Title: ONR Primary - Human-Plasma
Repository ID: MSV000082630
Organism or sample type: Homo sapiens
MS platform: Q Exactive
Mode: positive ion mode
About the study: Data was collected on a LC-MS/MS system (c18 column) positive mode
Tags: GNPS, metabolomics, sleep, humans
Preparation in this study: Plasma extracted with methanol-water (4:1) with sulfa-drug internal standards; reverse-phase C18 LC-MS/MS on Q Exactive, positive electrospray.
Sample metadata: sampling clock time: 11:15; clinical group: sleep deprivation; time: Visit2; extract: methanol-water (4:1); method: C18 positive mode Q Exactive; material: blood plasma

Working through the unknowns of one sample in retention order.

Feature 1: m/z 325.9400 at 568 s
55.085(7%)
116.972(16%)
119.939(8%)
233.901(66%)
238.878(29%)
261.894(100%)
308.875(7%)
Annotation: Reads as inorganic or metal-containing ion. Estimated probability 0.80.

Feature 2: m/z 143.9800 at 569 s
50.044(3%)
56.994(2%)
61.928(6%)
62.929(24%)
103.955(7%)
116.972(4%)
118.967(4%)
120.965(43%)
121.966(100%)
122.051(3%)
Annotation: Reads as inorganic or metal-containing ion. Estimated probability 0.80.

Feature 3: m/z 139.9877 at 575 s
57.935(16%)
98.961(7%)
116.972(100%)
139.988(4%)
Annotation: Reads as inorganic or metal-containing ion. Estimated probability 0.80.
